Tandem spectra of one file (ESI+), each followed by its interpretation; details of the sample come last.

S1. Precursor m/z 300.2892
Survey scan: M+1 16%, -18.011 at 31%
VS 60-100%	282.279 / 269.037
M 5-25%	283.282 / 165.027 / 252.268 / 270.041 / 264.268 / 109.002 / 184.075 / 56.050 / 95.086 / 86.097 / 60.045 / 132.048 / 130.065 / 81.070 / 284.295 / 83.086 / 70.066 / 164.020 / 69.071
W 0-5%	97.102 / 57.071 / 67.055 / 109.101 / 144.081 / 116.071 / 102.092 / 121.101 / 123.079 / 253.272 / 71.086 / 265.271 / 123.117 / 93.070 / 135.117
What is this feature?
The ion is C18H38NO2+. Much of the strong signal is not assigned to this ion. It comes off at 3.8 min. Collision energy 30.

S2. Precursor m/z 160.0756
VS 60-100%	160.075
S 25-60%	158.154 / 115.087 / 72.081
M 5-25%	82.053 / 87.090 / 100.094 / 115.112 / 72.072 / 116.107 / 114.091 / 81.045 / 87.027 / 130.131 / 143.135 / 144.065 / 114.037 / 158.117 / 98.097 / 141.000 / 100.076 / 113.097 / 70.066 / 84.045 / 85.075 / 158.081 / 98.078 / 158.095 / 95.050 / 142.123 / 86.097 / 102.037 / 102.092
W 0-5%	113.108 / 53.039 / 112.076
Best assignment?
Ion formula probably C10H10NO+. The spectrum may be mixed. It comes off at 3.8 min. Collision energy 30.

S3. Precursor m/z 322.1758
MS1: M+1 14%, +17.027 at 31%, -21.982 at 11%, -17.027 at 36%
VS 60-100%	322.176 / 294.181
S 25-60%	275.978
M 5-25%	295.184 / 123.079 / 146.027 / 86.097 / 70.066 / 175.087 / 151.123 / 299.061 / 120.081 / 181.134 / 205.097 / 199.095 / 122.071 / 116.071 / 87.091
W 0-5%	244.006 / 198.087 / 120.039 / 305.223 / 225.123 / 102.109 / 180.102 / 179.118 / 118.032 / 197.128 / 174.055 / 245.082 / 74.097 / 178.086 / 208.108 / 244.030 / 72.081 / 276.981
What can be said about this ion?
Ion formula probably C16H24N3O4+. The call may need more than this one scan. It comes off at 3.8 min. Collision energy 30.
Peak formulas, by exact mass: 70.066: C4H8N+ | 72.081: C4H10N+ | 74.097: C4H12N+ | 86.097: C5H12N+ | 116.071: C5H10NO2+ | 120.081: C8H10N+ | 122.071: C6H8N3+ | 123.079: C6H9N3+• | 151.123: C9H15N2+ | 174.055: C10H8NO2+ | 175.087: C10H11N2O+ | 178.086: C10H12NO2+ | 179.118: C10H15N2O+ | 180.102: C10H14NO2+ | 181.134: C10H17N2O+ | 197.128: C10H17N2O2+ | 198.087: C8H12N3O3+ | 205.097: C11H13N2O2+ | 208.108: C10H14N3O2+ | 225.123: C11H17N2O3+ (loss of C5H7NO) | 294.181: C15H24N3O3+ (loss of CO) | 322.176: precursor

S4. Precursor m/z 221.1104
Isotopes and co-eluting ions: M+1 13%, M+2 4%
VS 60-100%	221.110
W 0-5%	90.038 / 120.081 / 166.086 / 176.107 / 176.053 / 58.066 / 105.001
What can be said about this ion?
[M+H]+ of C12H16N2S, probably Xylazine, Cc1cccc(C)c1NC1=NCCCS1. It comes off at 3.8 min. Collision energy 30.
Ranked candidates for C12H16N2S [M+H]+: Xylazine, Cc1cccc(C)c1NC1=NCCCS1: 89% | none of these: 11%
Peak formulas, by exact mass: 58.066: C3H8N+ | 90.038: C3H8NS+ | 120.081: C8H10N+ | 176.053: C10H10NS+ (loss of C2H7N) | 221.110: precursor

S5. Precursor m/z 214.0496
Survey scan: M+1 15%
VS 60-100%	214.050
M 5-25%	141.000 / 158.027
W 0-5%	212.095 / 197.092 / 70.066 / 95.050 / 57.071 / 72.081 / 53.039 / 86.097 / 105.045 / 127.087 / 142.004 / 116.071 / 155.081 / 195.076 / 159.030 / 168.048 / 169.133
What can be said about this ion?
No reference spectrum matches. No formula scored well. Fragments with one fitting formula: 116.071 C5H10NO2+, 105.045 C6H5N2+, 95.050 C6H7O+, 72.081 C4H10N+, 70.066 C4H8N+, 57.071 C4H9+, 53.039 C4H5+. Commonly read as 70.066 (proline immonium), though other structures fit. It comes off at 3.8 min. Collision energy 30.

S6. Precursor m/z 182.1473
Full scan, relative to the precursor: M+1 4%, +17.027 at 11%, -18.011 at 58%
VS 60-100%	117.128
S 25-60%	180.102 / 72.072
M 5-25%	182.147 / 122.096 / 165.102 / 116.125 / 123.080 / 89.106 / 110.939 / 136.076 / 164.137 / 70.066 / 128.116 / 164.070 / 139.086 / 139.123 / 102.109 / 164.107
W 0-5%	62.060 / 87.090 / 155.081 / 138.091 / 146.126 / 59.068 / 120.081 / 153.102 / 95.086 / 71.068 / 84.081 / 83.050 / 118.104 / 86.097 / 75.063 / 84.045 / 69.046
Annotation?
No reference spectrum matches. No formula scored well. It comes off at 3.8 min. Collision energy 30.

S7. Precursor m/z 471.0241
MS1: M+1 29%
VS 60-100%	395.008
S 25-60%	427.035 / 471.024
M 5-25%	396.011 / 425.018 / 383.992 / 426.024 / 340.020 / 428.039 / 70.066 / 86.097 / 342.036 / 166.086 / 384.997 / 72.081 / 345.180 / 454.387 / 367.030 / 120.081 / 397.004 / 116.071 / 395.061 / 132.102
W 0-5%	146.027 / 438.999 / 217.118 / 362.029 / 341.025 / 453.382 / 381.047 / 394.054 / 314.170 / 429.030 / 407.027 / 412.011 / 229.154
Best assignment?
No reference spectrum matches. No formula scored well. Precursor loses CO2 to 427.035, CH2O2 to 425.018. Fragments with one fitting formula: 120.081 C8H10N+, 116.071 C5H10NO2+, 86.097 C5H12N+, 72.081 C4H10N+, 70.066 C4H8N+. It comes off at 3.8 min. Collision energy 30.

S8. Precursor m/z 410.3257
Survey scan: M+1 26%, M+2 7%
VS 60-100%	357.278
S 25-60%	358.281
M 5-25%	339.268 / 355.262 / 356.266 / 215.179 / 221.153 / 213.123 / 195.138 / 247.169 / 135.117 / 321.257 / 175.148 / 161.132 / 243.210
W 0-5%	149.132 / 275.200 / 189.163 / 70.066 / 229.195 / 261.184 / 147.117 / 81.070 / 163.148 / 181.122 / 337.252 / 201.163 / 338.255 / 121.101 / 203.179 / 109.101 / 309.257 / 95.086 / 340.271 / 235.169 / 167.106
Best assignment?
Likely ChenoDeoxyCholic acid, CC(CCC(=O)O)C1CCC2C3C(O)CC4CC(O)CCC4(C)C3CCC12C or a close isomer (C24H40O4, [M+NH4]+). It comes off at 3.8 min. Collision energy 30.
Ranked candidates for C24H40O4 [M+NH4]+: Deoxycholic acid, CC(CCC(=O)O)C1CCC2C3CCC4CC(O)CCC4(C)C3CC(O)C12C: 30% | ChenoDeoxyCholic acid, CC(CCC(=O)O)C1CCC2C3C(O)CC4CC(O)CCC4(C)C3CCC12C: 9% | Hyodeoxycholic acid, CC(CCC(=O)O)C1CCC2C3CC(O)C4CC(O)CCC4(C)C3CCC12C: 9% | CC(CCC(=O)O)C1CCC2C3CCC4CC(O)CCC4(C)C3C(O)CC12C: 5% | none of these: 47%
Peak formulas, by exact mass: 81.070: C6H9+ | 135.117: C10H15+ | 147.117: C11H15+ | 149.132: C11H17+ | 161.132: C12H17+ | 163.148: C12H19+ | 175.148: C13H19+ | 181.122: C11H17O2+ | 189.163: C14H21+ | 195.138: C12H19O2+ | 215.179: C16H23+ | 221.153: C14H21O2+ | 321.257: C24H33+ (loss of H11NO4) | 339.268: C24H35O+ (loss of H9NO3) | 357.278: C24H37O2+ (loss of 2 H2O + NH3)

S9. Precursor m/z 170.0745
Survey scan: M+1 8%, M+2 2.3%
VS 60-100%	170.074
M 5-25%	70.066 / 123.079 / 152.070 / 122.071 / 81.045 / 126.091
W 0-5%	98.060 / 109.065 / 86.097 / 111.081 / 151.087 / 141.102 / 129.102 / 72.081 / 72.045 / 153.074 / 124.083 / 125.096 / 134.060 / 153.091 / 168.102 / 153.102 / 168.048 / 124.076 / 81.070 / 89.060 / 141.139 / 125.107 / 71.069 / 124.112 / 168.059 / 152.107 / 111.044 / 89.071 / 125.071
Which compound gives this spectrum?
Tentatively 2-methyl-5-(methylsulfanylmethyl)pyrimidin-4-amine, CSCc1cnc(C)nc1N (C7H11N3S, [M+H]+). It comes off at 3.8 min. Collision energy 30.
Ranked candidates for C7H11N3S [M+H]+: 2-methyl-5-(methylsulfanylmethyl)pyrimidin-4-amine, CSCc1cnc(C)nc1N: 51% | none of these: 49%
Peak formulas, by exact mass: 70.066: C4H8N+ | 72.081: C4H10N+ (loss of C3H2N2S) | 81.045: C4H5N2+ (loss of C3H7NS) | 81.070: C6H9+ (loss of CH3N3S) | 122.071: C6H8N3+ (loss of CH4S) | 123.079: C6H9N3+• | 170.074: precursor

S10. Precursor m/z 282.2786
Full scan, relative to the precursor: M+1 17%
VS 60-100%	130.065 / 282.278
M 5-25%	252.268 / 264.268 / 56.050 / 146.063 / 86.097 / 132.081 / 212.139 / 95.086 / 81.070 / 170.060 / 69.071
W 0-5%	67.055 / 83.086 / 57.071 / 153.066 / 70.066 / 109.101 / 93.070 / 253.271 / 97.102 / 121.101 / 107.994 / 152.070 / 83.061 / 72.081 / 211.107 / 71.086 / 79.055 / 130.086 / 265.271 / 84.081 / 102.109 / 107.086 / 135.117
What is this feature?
The ion is C18H36NO+. It comes off at 3.8 min. Collision energy 30.

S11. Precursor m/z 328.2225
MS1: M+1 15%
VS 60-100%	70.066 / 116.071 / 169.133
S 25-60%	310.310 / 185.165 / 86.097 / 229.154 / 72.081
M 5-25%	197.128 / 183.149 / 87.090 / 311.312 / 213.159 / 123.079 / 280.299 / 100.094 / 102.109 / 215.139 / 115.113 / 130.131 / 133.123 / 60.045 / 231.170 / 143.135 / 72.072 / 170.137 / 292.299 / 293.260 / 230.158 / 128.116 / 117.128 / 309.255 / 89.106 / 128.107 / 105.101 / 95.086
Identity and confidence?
Tentatively Ile-Val-Pro, CCC(C)C(N)C(=O)NC(C(=O)N1CCCC1C(=O)O)C(C)C or a related isomer (C16H29N3O4, [M+H]+). It comes off at 3.8 min. Collision energy 30.
Peak formulas, by exact mass: 60.045: C2H6NO+ | 70.066: C4H8N+ | 72.081: C4H10N+ | 86.097: C5H12N+ | 95.086: C7H11+ | 115.113: C7H15O+ | 116.071: C5H10NO2+ | 117.128: C7H17O+ | 128.107: C7H14NO+ | 133.123: C7H17O2+ | 169.133: C9H17N2O+ | 183.149: C10H19N2O+ | 185.165: C10H21N2O+ | 197.128: C10H17N2O2+ | 213.159: C11H21N2O2+ | 215.139: C10H19N2O3+ | 229.154: C11H21N2O3+ (loss of C5H9NO) | 231.170: C11H23N2O3+ (loss of C5H7NO)

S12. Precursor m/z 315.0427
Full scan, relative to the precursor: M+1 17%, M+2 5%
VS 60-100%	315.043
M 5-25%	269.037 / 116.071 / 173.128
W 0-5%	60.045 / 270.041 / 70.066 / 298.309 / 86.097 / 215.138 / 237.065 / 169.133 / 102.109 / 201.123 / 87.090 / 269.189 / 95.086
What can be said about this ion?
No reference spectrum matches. No formula scored well. Precursor loses CH2O2 to 269.037. Fragments with one fitting formula: 86.097 C5H12N+, 70.066 C4H8N+, 60.045 C2H6NO+. It comes off at 3.8 min. Collision energy 30.

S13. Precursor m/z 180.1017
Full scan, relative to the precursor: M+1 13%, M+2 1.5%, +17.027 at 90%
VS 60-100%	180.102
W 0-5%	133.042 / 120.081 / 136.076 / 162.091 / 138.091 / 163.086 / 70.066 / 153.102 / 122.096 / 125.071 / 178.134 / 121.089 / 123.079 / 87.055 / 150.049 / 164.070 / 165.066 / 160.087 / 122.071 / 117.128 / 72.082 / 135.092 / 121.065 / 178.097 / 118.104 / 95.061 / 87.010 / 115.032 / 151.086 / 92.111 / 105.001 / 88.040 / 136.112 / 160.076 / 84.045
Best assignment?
Ion C10H14NO2+, likely [M+H]+ of C10H13NO2; structure open. It comes off at 3.8 min. Collision energy 30.

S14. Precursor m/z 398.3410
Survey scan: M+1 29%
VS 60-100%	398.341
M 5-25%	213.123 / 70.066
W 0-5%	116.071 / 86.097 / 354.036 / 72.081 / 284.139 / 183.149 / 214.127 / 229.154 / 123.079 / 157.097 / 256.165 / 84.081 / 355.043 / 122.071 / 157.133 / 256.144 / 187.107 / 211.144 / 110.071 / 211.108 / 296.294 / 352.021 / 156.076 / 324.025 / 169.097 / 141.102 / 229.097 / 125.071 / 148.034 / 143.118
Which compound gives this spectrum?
Ion formula probably C27H44NO+. The call may need more than this one scan. It comes off at 3.9 min. Collision energy 30.

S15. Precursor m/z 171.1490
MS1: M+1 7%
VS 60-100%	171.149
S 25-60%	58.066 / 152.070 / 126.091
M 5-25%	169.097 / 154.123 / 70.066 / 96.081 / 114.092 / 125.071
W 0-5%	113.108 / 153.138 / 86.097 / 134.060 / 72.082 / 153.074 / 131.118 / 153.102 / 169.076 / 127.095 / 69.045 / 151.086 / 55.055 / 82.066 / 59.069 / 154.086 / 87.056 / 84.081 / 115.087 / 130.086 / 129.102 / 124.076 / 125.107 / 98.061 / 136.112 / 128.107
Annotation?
Ion formula probably C9H19N2O+. It comes off at 3.9 min. Collision energy 30.
Peak formulas, by exact mass: 55.055: C4H7+ | 58.066: C3H8N+ | 69.045: C3H5N2+ | 70.066: C4H8N+ | 72.082: C4H10N+ (loss of C5H9NO) | 86.097: C5H12N+ (loss of C4H7NO) | 96.081: C6H10N+ (loss of C3H9NO) | 113.108: C6H13N2+ (loss of C3H6O) | 114.092: C6H12NO+ (loss of C3H7N) | 126.091: C7H12NO+ (loss of C2H7N) | 131.118: C6H15N2O+ (loss of C3H4) | 153.138: C9H17N2+ (loss of H2O) | 154.123: C9H16NO+ (loss of NH3) | 171.149: precursor

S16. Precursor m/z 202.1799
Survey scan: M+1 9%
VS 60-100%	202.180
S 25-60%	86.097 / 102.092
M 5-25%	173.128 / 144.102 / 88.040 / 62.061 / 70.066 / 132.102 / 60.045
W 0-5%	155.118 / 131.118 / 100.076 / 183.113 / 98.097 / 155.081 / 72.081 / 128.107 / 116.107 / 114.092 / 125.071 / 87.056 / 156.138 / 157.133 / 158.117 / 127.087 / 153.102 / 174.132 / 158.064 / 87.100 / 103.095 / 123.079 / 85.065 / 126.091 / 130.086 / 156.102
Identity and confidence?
Ion C11H24NO2+, likely [M+H]+ of C11H23NO2; structure open. It comes off at 3.9 min. Collision energy 30.
Peak formulas, by exact mass: 60.045: C2H6NO+ | 62.061: C2H8NO+ | 70.066: C4H8N+ | 72.081: C4H10N+ | 85.065: C5H9O+ | 86.097: C5H12N+ | 88.040: C3H6NO2+ | 98.097: C6H12N+ | 100.076: C5H10NO+ | 102.092: C5H12NO+ | 114.092: C6H12NO+ (loss of C5H12O) | 116.107: C6H14NO+ (loss of C5H10O) | 128.107: C7H14NO+ (loss of C4H10O) | 130.086: C6H12NO2+ (loss of C5H12) | 132.102: C6H14NO2+ (loss of C5H10) | 144.102: C7H14NO2+ (loss of C4H10) | 156.138: C9H18NO+ (loss of C2H6O) | 158.117: C8H16NO2+ (loss of C3H8) | 202.180: precursor

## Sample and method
Source: Mus musculus gut microbiota
Acquired on: Thermo Q Exactive Orbitrap
Study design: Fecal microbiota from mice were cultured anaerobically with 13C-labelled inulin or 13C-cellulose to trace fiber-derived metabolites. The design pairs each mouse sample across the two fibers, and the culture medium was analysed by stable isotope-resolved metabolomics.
Material: culture medium of fecal microbiota
Treatment: 13C-cellulose
Method: HILIC positive mode
Time: 24 h
Dose: 4 g/L
Study: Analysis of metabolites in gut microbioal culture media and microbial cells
